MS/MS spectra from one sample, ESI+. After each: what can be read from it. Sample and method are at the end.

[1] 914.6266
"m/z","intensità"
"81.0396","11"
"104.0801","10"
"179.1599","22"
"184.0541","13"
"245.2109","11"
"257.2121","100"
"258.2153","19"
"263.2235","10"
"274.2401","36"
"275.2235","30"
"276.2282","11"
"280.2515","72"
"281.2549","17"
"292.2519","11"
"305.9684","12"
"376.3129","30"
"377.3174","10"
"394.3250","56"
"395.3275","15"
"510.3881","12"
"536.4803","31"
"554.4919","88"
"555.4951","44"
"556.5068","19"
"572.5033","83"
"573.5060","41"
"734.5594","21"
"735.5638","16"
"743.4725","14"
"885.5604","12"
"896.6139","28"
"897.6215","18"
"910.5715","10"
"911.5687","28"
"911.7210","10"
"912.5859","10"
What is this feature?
Mass differences fit H2O to 896.6139, C6H12O6 to 734.5594. Formula: undetermined. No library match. RT 525 s.

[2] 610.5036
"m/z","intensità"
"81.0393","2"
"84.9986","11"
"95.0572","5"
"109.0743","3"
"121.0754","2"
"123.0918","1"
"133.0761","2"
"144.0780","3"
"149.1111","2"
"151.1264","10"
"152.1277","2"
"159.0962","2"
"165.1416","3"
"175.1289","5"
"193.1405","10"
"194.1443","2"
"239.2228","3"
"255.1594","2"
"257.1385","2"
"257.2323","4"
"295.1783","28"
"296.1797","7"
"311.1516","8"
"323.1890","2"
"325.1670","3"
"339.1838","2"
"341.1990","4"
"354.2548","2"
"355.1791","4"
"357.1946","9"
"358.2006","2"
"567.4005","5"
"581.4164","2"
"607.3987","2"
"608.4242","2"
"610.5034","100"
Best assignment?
Low-mass fragments fit 123.0918 C7H11N2+. Formula: undetermined. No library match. RT 529 s.

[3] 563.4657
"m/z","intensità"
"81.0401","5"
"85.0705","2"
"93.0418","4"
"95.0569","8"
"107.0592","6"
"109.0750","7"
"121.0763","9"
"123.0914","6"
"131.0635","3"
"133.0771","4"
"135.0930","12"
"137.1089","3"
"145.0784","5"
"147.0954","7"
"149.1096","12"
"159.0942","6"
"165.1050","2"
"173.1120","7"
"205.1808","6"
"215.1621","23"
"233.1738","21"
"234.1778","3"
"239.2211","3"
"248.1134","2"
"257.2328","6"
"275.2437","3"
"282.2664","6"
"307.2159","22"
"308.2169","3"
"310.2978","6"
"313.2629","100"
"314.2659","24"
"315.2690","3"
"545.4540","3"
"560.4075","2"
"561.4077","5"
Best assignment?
Low-mass fragments fit 123.0914 C7H11N2+. Formula: undetermined. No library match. RT 531 s.

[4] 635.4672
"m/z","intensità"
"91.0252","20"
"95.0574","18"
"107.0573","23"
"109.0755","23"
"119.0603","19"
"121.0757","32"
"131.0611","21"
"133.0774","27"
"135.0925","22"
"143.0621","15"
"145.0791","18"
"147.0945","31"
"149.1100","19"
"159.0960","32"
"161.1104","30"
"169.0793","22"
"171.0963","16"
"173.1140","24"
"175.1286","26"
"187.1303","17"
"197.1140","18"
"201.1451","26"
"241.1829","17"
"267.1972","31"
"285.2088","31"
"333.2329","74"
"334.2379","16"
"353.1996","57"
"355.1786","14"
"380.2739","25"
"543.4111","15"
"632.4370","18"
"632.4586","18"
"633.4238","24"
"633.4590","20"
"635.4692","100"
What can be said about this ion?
Low-mass fragments fit 119.0603 C7H7N2+, 109.0755 C6H9N2+. Formula: undetermined. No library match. RT 534 s.

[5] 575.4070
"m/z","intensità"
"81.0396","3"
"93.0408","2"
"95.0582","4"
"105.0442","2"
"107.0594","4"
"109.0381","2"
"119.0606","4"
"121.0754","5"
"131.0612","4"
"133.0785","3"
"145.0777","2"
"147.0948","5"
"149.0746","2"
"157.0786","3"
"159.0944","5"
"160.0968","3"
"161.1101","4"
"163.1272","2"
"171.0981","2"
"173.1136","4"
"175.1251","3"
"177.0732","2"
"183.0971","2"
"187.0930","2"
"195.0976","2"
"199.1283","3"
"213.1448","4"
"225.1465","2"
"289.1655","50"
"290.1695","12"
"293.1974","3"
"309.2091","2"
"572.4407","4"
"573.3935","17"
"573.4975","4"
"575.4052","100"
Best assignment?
Low-mass fragments fit 160.0968 C7H14NO3+, 119.0606 C7H7N2+. Formula: undetermined. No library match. RT 544 s.

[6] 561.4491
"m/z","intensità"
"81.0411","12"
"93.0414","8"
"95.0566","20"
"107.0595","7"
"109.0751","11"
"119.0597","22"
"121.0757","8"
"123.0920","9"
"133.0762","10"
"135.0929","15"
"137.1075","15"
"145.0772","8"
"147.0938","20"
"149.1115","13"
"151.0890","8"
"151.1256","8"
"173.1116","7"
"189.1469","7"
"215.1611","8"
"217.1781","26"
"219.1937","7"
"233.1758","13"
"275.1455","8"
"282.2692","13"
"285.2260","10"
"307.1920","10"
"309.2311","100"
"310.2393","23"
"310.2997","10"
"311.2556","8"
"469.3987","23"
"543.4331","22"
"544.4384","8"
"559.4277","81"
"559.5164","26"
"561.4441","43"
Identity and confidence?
Low-mass fragments fit 137.1075 C8H13N2+, 123.0920 C7H11N2+. Formula: undetermined. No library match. RT 549 s.

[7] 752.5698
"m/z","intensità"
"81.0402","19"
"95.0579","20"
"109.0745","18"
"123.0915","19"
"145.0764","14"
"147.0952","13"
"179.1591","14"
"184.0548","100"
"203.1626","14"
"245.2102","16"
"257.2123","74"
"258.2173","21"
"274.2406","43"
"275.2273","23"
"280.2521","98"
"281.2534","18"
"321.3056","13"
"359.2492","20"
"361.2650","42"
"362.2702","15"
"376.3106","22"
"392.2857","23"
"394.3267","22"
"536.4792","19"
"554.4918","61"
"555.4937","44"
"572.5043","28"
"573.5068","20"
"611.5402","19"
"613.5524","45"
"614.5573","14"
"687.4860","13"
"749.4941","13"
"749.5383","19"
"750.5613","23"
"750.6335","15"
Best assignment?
Mass differences fit C6H12O6 to 572.5043. Low-mass fragments fit 123.0915 C7H11N2+. Formula: undetermined. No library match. RT 563 s.

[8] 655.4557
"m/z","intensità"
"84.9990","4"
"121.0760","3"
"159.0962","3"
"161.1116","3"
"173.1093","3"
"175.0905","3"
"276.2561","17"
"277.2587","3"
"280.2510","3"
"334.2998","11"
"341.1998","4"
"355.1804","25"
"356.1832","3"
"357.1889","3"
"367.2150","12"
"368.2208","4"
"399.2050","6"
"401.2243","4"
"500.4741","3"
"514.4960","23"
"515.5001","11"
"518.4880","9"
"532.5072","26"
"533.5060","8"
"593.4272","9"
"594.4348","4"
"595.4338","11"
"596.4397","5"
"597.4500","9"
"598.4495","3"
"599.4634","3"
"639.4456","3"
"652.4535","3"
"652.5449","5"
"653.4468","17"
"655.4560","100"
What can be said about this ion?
Mass differences fit C2H4O2 to 595.4338. Formula: undetermined. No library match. RT 564 s.

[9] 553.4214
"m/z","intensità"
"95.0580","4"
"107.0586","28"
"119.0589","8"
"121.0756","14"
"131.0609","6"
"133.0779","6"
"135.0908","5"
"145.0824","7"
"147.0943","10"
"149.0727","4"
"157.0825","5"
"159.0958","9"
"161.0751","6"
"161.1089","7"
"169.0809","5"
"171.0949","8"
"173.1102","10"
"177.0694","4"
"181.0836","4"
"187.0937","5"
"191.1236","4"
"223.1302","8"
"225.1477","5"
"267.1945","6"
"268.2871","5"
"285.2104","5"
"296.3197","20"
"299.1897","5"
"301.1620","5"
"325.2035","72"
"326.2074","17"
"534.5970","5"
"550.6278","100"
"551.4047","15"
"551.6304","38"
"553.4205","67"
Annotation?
Formula: undetermined. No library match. RT 573 s.

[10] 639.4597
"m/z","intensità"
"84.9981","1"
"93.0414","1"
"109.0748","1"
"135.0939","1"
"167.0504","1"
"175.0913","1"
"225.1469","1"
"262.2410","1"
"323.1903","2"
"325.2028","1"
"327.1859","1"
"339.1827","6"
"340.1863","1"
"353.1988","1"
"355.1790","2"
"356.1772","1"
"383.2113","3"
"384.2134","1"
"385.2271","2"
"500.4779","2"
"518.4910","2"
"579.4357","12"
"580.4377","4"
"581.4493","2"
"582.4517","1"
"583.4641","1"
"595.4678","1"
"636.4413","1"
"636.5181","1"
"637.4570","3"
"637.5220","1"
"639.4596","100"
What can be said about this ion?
Tentative composition C38H64NaO6+. RT 597 s.

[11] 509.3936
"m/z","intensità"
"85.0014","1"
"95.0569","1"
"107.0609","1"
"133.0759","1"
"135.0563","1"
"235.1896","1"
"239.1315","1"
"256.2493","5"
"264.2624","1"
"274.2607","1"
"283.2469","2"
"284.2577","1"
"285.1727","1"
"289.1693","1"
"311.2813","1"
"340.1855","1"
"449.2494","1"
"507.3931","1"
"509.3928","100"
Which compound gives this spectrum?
Low-mass fragments fit 107.0609 C6H7N2+. Formula: undetermined. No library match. RT 598 s.

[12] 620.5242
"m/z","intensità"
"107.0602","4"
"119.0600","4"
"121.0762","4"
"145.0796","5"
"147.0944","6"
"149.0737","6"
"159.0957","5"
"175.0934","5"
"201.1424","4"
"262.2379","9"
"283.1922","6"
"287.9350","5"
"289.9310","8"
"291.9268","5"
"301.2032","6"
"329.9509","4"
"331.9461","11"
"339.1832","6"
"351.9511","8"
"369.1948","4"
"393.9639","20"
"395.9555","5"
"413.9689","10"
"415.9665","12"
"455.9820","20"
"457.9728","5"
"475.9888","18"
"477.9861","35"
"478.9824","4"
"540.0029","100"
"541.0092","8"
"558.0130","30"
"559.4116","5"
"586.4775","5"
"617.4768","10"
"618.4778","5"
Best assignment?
Likely inorganic or metal-containing ion. Estimated probability 0.80. RT 601 s.

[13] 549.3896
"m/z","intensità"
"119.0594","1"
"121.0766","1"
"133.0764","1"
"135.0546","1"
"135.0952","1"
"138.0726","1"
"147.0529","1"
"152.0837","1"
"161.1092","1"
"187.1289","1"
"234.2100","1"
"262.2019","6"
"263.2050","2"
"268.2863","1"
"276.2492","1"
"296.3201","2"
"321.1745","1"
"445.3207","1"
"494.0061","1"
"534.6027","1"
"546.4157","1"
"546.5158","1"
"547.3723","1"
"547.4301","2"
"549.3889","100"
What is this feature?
Formula: undetermined. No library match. RT 601 s.

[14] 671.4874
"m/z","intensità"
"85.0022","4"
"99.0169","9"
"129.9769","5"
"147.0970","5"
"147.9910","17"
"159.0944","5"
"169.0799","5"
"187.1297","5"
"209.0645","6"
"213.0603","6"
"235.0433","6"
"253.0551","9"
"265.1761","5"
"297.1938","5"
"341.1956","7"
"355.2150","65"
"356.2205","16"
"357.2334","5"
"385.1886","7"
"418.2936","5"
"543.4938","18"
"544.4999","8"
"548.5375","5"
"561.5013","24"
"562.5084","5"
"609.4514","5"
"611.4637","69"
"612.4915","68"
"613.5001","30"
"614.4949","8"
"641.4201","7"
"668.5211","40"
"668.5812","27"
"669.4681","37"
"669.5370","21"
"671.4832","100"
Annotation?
Ion formula C39H68NaO7+; adduct and structure open. RT 603 s.

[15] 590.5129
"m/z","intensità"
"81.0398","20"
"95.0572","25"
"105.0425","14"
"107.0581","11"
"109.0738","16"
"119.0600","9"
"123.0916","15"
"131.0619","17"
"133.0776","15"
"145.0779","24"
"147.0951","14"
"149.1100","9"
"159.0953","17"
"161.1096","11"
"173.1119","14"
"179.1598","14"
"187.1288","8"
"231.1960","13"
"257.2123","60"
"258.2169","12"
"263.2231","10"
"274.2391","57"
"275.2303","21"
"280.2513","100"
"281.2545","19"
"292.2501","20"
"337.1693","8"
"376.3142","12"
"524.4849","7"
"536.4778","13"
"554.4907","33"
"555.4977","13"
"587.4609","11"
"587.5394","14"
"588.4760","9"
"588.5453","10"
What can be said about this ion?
Mass differences fit 2 H2O to 554.4907. Low-mass fragments fit 123.0916 C7H11N2+, 119.0600 C7H7N2+. Formula: undetermined. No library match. RT 603 s.

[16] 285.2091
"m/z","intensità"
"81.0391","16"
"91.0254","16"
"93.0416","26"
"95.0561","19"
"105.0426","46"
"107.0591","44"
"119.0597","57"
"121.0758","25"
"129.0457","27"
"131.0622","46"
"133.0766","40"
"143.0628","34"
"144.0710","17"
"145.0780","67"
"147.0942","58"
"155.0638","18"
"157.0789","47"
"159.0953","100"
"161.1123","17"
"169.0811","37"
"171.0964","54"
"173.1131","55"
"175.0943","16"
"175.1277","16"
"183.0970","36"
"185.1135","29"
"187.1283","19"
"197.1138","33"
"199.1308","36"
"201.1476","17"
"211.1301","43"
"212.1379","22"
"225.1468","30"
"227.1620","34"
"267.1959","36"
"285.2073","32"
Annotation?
Formula: undetermined. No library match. RT 606 s.

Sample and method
Species: Sarcophyton glaucum
Instrument: maXis
Study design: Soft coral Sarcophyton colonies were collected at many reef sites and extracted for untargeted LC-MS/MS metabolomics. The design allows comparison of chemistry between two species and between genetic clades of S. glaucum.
Method: C18 reverse phase, ESI positive, maXis
Material: soft coral tissue, dried
Genotype: clade D
Latitude and longitude as deposited: 7.08 N, 134.26 E
Extract: dichloromethane-methanol (1:1)
Study: Sarcophyton coral samples from Palau
MassIVE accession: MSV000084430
